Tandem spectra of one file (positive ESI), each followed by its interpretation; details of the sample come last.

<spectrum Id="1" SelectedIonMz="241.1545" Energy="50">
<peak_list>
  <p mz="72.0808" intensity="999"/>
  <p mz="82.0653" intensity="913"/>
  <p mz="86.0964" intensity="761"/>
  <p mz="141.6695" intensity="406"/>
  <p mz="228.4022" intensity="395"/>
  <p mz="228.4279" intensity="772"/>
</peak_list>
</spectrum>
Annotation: The ion is C12H21N2O3+. tR 1085 s.
Annotated peaks: 86.0964: C5H12N+ | 82.0653: C5H8N+ | 72.0808: C4H10N+

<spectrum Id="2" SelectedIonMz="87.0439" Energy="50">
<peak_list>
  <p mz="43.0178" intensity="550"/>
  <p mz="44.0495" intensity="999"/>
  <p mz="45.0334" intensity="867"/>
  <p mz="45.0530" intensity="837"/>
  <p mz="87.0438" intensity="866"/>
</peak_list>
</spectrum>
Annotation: Ion C4H7O2+, likely [M+H]+ of C4H6O2; structure open. The spectrum may be mixed. tR 1093 s.

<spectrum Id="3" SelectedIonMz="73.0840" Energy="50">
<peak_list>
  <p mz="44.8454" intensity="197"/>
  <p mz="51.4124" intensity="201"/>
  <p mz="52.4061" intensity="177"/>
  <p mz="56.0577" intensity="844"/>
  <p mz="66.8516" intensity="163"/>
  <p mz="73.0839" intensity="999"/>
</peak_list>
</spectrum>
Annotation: The ion is C4H10N+. What was isolated is the M+1 isotope of that ion. tR 1094 s.

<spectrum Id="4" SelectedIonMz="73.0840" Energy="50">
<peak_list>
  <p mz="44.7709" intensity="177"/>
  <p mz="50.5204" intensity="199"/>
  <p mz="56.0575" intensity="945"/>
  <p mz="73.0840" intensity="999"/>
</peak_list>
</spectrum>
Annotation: The ion is C4H10N+. What was isolated is the M+1 isotope of that ion. tR 1170 s.

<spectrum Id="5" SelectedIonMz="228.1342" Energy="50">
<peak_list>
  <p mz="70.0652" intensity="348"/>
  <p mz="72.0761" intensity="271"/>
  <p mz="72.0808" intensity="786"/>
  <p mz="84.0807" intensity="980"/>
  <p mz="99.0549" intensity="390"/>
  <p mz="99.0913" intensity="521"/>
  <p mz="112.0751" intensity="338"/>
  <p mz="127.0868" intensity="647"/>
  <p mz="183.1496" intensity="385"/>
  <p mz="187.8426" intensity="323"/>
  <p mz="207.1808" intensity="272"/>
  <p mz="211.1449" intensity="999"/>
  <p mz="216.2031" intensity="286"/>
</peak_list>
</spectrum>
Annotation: The ion is C10H18N3O3+. This ion alone may not settle the call. The spectrum may be mixed. tR 1193 s.
Annotated peaks: 127.0868: C6H11N2O+ | 112.0751: C6H10NO+ | 99.0913: C5H11N2+ | 99.0549: C4H7N2O+ | 84.0807: C5H10N+ | 72.0808: C4H10N+ | 70.0652: C4H8N+

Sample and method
Organism: Escherichia coli
Acquired on: Thermo Orbitrap Exploris 240
Strain: clinical isolate
Time: 4 h
Material: culture supernatant
Dose: 4x MIC
Dataset: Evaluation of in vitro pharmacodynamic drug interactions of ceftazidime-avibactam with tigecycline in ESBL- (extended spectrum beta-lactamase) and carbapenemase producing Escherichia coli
